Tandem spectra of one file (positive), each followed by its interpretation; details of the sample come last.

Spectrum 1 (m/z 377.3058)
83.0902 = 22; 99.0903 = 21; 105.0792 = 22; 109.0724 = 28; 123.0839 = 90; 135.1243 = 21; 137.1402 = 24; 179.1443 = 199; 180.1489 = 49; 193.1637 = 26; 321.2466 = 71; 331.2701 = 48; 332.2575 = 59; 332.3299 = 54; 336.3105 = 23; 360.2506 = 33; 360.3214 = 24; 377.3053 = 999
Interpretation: Best ion formula, uncertain: C24H41O3+. RT = 7.5 min

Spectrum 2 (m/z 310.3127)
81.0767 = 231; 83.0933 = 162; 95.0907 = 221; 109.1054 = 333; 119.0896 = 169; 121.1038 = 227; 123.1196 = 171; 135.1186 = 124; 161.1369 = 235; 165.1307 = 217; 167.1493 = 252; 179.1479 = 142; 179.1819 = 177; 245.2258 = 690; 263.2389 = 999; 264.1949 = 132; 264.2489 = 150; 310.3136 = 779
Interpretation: Not annotated. RT = 8.3 min

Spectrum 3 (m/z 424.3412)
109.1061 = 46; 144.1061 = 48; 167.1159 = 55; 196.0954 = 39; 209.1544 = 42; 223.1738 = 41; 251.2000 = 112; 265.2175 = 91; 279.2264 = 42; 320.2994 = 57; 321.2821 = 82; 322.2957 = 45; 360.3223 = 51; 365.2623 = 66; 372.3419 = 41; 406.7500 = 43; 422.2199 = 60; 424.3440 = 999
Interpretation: Not annotated. RT = 7.8 min

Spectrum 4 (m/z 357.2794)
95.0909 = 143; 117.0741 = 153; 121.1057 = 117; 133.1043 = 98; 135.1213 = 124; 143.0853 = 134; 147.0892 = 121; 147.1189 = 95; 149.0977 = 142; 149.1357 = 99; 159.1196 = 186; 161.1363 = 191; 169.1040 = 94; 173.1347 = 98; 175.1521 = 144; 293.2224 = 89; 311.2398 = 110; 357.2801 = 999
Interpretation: Composition C24H37O2+; not identified further. RT = 8.0 min

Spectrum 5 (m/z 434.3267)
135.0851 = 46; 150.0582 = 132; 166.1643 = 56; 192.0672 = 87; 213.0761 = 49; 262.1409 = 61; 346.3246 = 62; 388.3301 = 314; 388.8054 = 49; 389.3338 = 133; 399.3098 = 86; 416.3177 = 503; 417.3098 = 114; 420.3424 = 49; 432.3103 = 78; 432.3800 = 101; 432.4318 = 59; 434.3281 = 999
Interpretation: Best ion formula, uncertain: C26H44NO4+. RT = 8.4 min

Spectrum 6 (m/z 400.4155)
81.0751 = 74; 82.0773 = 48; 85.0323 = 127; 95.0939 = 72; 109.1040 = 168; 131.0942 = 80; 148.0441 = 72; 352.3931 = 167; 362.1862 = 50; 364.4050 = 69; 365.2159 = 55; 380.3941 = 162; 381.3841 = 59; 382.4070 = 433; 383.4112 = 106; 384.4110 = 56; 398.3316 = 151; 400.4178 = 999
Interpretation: Best ion formula, uncertain: C25H54NO2+. RT = 7.7 min

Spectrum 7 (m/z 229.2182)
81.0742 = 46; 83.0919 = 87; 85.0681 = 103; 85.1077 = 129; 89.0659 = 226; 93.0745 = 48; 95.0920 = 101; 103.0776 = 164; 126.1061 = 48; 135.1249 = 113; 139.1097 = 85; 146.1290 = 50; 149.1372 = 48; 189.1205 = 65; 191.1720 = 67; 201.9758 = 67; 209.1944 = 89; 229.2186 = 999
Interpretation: Best ion formula, uncertain: C14H29O2+. A better scan would help confirm this. RT = 8.1 min

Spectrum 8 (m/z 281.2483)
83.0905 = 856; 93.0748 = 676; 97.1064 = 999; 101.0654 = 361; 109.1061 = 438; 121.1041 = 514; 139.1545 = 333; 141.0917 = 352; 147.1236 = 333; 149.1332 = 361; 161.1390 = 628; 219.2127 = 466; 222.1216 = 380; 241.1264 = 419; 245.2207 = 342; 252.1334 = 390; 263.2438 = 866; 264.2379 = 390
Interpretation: Best ion formula, uncertain: C18H33O2+. Some main peaks are unassigned, so the spectrum may be mixed. RT = 7.8 min

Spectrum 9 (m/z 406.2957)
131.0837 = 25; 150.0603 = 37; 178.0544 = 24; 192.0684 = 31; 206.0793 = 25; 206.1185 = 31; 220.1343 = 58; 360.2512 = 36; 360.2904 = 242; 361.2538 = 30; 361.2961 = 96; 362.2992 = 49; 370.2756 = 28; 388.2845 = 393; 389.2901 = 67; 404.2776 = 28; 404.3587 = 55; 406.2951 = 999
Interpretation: Best ion formula, uncertain: C24H40NO4+. RT = 7.8 min.
Assigned peaks: 192.0684: C10H10NO3+; 206.1185: C12H16NO2+; 220.1343: C13H18NO2+; 360.2904: C23H38NO2+ loss of CH2O2; 370.2756: C24H36NO2+ loss of 2 H2O; 388.2845: C24H38NO3+ loss of H2O; 406.2951: precursor

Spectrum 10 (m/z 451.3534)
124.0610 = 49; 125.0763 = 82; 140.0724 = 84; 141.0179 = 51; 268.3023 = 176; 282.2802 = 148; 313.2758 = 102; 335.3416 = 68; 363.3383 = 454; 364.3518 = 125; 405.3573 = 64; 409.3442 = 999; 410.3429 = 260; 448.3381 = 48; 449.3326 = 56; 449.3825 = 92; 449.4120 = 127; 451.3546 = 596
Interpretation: Neutral losses: C2H2O to 409.3442. Formula candidates: C26H47N2O4+ 0.47. RT = 7.4 min

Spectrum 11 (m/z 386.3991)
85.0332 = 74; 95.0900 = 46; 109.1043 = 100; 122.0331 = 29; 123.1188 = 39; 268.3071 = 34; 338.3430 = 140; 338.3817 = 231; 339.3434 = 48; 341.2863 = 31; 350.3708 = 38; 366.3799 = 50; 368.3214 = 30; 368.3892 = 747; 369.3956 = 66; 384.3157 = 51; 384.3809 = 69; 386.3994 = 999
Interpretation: Best ion formula, uncertain: C24H52NO2+. RT = 7.6 min.
Assigned peaks: 123.1188: C9H15+; 338.3430: C22H44NO+ loss of C2H8O; 338.3817: C23H48N+ loss of CH4O2; 368.3892: C24H50NO+ loss of H2O; 386.3994: precursor

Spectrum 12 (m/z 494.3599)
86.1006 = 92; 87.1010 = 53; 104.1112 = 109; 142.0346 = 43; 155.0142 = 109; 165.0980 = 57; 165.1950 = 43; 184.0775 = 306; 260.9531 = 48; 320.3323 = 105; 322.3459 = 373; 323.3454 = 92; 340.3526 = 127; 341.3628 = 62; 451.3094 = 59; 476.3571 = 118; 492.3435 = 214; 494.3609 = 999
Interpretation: Best ion formula, uncertain: C25H53NO6P+. RT = 7.9 min

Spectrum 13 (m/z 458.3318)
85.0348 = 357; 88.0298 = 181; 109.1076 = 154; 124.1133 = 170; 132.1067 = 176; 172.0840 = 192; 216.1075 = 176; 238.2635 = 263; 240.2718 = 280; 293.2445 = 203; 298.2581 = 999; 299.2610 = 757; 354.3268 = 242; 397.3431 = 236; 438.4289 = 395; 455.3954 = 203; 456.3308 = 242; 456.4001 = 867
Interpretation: Unknown. RT = 7.9 min

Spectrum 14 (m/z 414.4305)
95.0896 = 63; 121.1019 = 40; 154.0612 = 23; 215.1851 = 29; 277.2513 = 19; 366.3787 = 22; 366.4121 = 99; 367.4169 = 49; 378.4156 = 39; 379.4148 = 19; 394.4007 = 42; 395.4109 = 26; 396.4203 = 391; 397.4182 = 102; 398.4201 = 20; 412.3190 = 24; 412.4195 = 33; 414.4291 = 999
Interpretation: Best ion formula, uncertain: C26H56NO2+. RT = 8.1 min.
Assigned peaks: 121.1019: C9H13+; 366.3787: C24H48NO+ loss of C2H8O; 366.4121: C25H52N+ loss of CH4O2; 396.4203: C26H54NO+ loss of H2O; 414.4291: precursor

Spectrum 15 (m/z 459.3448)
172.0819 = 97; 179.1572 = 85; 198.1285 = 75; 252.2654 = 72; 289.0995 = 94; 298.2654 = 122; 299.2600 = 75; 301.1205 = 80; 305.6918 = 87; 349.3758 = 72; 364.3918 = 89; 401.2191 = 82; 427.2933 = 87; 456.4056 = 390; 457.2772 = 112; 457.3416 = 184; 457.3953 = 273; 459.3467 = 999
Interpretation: No annotation. RT = 7.8 min

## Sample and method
Organism or sample type: Homo sapiens
Mass spectrometer: impact
Preparation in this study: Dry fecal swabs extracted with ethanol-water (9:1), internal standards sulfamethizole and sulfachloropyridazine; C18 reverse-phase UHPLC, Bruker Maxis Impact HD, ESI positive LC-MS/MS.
Sample metadata: extract: ethanol-water (9:1); material: feces; method: C18 reverse phase, ESI positive, Maxis Impact HD; clinical group: healthy; time: day 2
Data set: Malawi Legume Study
